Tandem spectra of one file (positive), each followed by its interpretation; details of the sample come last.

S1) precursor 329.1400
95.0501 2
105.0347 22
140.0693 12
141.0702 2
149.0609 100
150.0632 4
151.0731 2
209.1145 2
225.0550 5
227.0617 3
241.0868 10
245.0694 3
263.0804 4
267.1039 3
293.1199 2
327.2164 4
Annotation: Ion formula probably C19H21O5+. This scan alone may not settle the call. Retention 3.5 min.
Fragment ions: 105.0347 C7H5O+; 149.0609 C9H9O2+; 225.0550 C14H9O3+; 241.0868 C15H13O3+

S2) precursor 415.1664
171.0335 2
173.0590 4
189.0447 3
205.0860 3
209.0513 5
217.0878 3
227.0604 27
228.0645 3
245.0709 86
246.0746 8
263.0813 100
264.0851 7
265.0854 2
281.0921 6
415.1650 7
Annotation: Ion formula probably C30H23O2+. May be an in-source fragment. Some main peaks are unassigned, so the spectrum may be mixed. Retention 3.5 min.

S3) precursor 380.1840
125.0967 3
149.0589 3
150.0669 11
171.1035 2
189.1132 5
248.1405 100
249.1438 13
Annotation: Likely CCCCCC(=O)Cc1cnc2ccn(C3OC(CO)C(O)C3O)c(=O)n12 (C18H25N3O6, [M+H]+). Retention 3.5 min.
Structure candidates for C18H25N3O6 [M+H]+, most likely first: 0.72 CCCCCC(=O)Cc1cnc2ccn(C3OC(CO)C(O)C3O)c(=O)n12; 0.28 none of these
Fragment ions: 150.0669 C7H8N3O+; 189.1132 C9H17O4+; 248.1405 C13H18N3O2+ (*n1ccc2ncc(CC(=O)CCCCC)n2c1=O)

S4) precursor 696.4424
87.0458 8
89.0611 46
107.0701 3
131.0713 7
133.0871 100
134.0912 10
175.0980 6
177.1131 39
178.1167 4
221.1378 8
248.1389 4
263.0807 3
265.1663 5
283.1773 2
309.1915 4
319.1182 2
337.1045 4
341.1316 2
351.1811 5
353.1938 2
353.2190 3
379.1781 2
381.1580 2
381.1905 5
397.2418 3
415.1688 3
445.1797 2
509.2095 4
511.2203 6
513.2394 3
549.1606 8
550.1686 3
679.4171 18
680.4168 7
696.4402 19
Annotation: Likely HO-PEG15-OH, OCCOCCOCCOCCOCCOCCOCCOCCOCCOCCOCCOCCOCCOCCOCCO or a close isomer (C30H62O16, [M+NH4]+). Class: Organooxygen compounds. Retention 3.6 min.
Structure candidates for C30H62O16 [M+NH4]+, most likely first: 0.43 HO-PEG15-OH, OCCOCCOCCOCCOCCOCCOCCOCCOCCOCCOCCOCCOCCOCCOCCO; 0.57 none of these
Fragment ions: 87.0458 C4H7O2+; 89.0611 C4H9O2+; 131.0713 C6H11O3+; 133.0871 C6H13O3+; 175.0980 C8H15O4+; 177.1131 C8H17O4+; 221.1378 C10H21O5+; 265.1663 C12H25O6+; 309.1915 C14H29O7+; 351.1811 C19H27O6+; 511.2203 C18H39O16+; 679.4171 C30H63O16+; 696.4402 precursor

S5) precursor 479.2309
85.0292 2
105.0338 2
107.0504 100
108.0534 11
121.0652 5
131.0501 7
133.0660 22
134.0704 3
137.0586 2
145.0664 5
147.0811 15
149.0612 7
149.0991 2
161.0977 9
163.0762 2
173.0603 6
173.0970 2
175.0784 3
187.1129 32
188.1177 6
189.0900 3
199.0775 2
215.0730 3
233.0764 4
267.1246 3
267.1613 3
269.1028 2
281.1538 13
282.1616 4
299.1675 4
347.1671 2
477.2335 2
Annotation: Tentatively OCC1OC(OC(CCc2ccc(O)cc2)CC(O)CCc2ccc(O)cc2)C(O)C(O)C1O or a related isomer (C25H34O9, [M+H]+). Retention 3.6 min.
Structure candidates for C25H34O9 [M+H]+, most likely first: 0.59 OCC1OC(OC(CCc2ccc(O)cc2)CC(O)CCc2ccc(O)cc2)C(O)C(O)C1O; 0.05 OCC1OC(OC(CCCCc2ccc(O)c(O)c2)CCc2ccc(O)cc2)C(O)C(O)C1O; 0.36 none of these
Fragment ions: 107.0504 C7H7O+; 121.0652 C8H9O+; 131.0501 C9H7O+; 133.0660 C9H9O+; 145.0664 C10H9O+; 147.0811 C10H11O+; 149.0612 C9H9O2+; 161.0977 C11H13O+; 173.0603 C11H9O2+; 187.1129 C13H15O+; 281.1538 C19H21O2+

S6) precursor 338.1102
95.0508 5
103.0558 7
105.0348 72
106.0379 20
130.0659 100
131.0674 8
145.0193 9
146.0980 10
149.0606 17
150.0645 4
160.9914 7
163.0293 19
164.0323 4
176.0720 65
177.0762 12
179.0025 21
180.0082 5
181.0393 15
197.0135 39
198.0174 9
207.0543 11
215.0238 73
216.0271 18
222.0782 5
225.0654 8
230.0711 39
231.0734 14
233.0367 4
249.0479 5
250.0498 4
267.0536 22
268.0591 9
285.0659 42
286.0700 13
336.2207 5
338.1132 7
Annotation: Ion formula probably C18H18NaO5+. What was isolated is the M+1 isotope of that ion. Retention 3.7 min.

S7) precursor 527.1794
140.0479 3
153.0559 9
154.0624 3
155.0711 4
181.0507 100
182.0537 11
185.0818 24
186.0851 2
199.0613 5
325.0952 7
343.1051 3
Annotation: Tentatively COc1cc(C(=O)OCC2OC(Oc3cc(OC)c(OC)c(OC)c3)C(O)C(O)C2O)cc(OC)c1O or a related isomer (C24H30O13, [M+H]+). Class: Tannins. Retention 3.7 min.
Structure candidates for C24H30O13 [M+H]+, most likely first: 0.12 COc1cc(C(=O)OCC2OC(Oc3cc(OC)c(OC)c(OC)c3)C(O)C(O)C2O)cc(OC)c1O; 0.04 COc1cc(OC)c(OC2OC(COC(=O)c3cc(OC)c(O)c(OC)c3)C(O)C(O)C2O)c(OC)c1 (in silico); 0.84 none of these
Fragment ions: 153.0559 C8H9O3+; 181.0507 C9H9O4+; 185.0818 C9H13O4+; 199.0613 C9H11O5+; 325.0952 C15H17O8+

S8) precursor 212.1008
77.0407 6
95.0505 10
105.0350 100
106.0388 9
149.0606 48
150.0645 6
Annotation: Tentatively 2-(2-Hydroxyethoxy)ethyl benzoate, O=C(OCCOCCO)c1ccccc1 (C11H14O4, [M+H]+). Class: Benzene and substituted derivatives. What was isolated is the M+1 isotope of that ion. Retention 3.7 min.

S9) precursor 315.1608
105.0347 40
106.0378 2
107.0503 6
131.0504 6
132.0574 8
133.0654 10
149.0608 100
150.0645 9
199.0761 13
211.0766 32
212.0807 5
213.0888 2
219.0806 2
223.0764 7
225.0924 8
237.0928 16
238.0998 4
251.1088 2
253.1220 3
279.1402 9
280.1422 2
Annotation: Ion formula probably C19H23O4+. This scan alone may not settle the call. Retention 3.8 min.
Structure candidates for C19H22O4 [M+H]+, most likely first: 0.22 Oc1ccc2cc1-c1cc(ccc1O)CCC(O)CC(O)CC2; 0.78 none of these
Fragment ions: 105.0347 C7H5O+; 107.0503 C7H7O+; 131.0504 C9H7O+; 133.0654 C9H9O+; 149.0608 C9H9O2+; 199.0761 C13H11O2+; 211.0766 C14H11O2+; 225.0924 C15H13O2+; 237.0928 C16H13O2+; 279.1402 C19H19O2+

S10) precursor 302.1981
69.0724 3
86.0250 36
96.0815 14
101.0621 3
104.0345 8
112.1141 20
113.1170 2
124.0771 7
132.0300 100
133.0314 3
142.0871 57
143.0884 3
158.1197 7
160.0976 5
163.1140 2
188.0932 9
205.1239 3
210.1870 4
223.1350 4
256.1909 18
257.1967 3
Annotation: Ion formula probably C15H28NO5+. Retention 3.9 min.
Fragment ions: 86.0250 C3H4NO2+; 96.0815 C6H10N+; 104.0345 C3H6NO3+; 112.1141 C7H14N+; 124.0771 C7H10NO+; 132.0300 C4H6NO4+; 142.0871 C7H12NO2+; 158.1197 C8H16NO2+; 160.0976 C7H14NO3+; 188.0932 C8H14NO4+; 256.1909 C14H26NO3+

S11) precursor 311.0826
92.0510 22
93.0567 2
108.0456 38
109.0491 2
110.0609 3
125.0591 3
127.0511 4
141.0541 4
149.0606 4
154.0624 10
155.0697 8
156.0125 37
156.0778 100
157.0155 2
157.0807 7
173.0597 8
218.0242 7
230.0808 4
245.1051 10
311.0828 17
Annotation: Likely Sulfadimethoxine, COc1cc(NS(=O)(=O)c2ccc(N)cc2)nc(OC)n1 (C12H14N4O4S, [M+H]+). Class: Benzene and substituted derivatives. Retention 3.9 min.
Structure candidates for C12H14N4O4S [M+H]+, most likely first: 0.79 Sulfadimethoxine, COc1cc(NS(=O)(=O)c2ccc(N)cc2)nc(OC)n1; 0.09 sulphamoprine, COc1cc(OC)nc(NS(=O)(=O)c2ccc(N)cc2)n1; 0.05 Sulfadoxine, COc1ncnc(NS(=O)(=O)c2ccc(N)cc2)c1OC; 0.07 none of these
Fragment ions: 92.0510 C6H6N+ (*c1ccc(N)cc1); 108.0456 C6H6NO+; 141.0541 C7H9O3+; 154.0624 C6H8N3O2+ (*Nc1cc(OC)nc(OC)n1); 155.0697 C8H11O3+; 156.0125 C6H6NO2S+ (*S(=O)(=O)c1ccc(N)cc1); 156.0778 C6H10N3O2+ (*Nc1cc(OC)nc(OC)n1); 218.0242 C6H8N3O4S+ (*S(=O)(=O)Nc1cc(OC)nc(OC)n1); 245.1051 C12H13N4O2+; 311.0828 precursor

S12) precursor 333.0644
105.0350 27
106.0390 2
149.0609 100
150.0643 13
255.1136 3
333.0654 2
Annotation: Likely Sulfadimethoxine, COc1cc(NS(=O)(=O)c2ccc(N)cc2)nc(OC)n1 (C12H14N4O4S, [M+Na]+). Class: Benzene and substituted derivatives. This ion alone may not settle the call. Retention 3.9 min.
Fragment ions: 105.0350 C7H5O+; 149.0609 C9H9O2+; 333.0654 precursor

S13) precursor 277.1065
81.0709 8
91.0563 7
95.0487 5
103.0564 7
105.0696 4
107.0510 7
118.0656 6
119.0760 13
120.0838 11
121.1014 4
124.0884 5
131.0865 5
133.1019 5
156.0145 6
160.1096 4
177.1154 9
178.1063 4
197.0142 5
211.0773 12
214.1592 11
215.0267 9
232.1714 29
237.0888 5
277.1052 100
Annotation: Ion formula probably C13H18NaO5+. This scan alone may not settle the call. Retention 3.9 min.

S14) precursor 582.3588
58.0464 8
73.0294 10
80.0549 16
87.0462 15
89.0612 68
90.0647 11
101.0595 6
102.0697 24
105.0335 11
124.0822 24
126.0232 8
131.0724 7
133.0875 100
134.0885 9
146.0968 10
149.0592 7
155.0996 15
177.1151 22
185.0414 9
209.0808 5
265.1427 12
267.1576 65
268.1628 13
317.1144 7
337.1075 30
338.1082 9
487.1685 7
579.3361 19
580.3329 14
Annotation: Ion formula probably C38H48NO4+. This ion alone may not settle the call. Retention 4.1 min.
Fragment ions: 73.0294 C3H5O2+; 87.0462 C4H7O2+; 101.0595 C5H9O2+; 105.0335 C7H5O+; 131.0724 C6H11O3+; 146.0968 C10H12N+; 149.0592 C9H9O2+; 209.0808 C11H13O4+; 265.1427 C15H21O4+; 267.1576 C15H23O4+; 317.1144 C21H17O3+

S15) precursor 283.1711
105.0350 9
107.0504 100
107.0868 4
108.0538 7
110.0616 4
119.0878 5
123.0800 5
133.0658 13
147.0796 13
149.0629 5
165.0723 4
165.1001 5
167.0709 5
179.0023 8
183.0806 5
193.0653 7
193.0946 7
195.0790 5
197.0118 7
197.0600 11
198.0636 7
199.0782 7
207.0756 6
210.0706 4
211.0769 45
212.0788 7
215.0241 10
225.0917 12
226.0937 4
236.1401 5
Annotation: Ion formula probably C19H23O2+. This scan alone may not settle the call. Retention 4.1 min.
Fragment ions: 105.0350 C7H5O+; 107.0504 C7H7O+; 107.0868 C8H11+; 119.0878 C9H11+; 123.0800 C8H11O+; 133.0658 C9H9O+; 147.0796 C10H11O+; 183.0806 C13H11O+; 195.0790 C14H11O+; 197.0600 C13H9O2+; 199.0782 C13H11O2+; 211.0769 C14H11O2+; 225.0917 C15H13O2+

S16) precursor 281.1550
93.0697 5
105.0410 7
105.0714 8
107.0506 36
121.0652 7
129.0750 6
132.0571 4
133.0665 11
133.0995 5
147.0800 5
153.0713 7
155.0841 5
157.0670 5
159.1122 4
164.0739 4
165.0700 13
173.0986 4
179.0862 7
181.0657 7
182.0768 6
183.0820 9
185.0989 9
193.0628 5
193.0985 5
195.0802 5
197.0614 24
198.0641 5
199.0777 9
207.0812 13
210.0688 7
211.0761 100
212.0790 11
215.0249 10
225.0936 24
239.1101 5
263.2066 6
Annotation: Likely formula C19H20O2 ([M+H]+, ion C19H21O2+). Retention 4.1 min.
Structure candidates for C19H20O2 [M+H]+, most likely first: 0.07 Oc1ccc2cc1-c1cc(ccc1O)CCCC=CCC2 (in silico); 0.04 Oc1ccc2cc1Oc1ccc(cc1)CCCC=CCC2; 0.89 none of these
Fragment ions: 93.0697 C7H9+; 105.0714 C8H9+; 107.0506 C7H7O+; 121.0652 C8H9O+; 133.0665 C9H9O+; 147.0800 C10H11O+; 153.0713 C12H9+; 155.0841 C12H11+; 157.0670 C11H9O+; 165.0700 C13H9+; 173.0986 C12H13O+; 179.0862 C14H11+; 181.0657 C13H9O+; 183.0820 C13H11O+; 195.0802 C14H11O+; 197.0614 C13H9O2+; 199.0777 C13H11O2+; 207.0812 C15H11O+; 211.0761 C14H11O2+; 225.0936 C15H13O2+; 239.1101 C16H15O2+

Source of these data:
Organism: Homo sapiens
Mass spectrometer: maXis
Preparation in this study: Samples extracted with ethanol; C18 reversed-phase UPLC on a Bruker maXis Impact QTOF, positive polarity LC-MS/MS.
Material: feces
Clinical group: healthy late preterm infant
Method: C18 RP-UPLC maXis Impact positive mode
MassIVE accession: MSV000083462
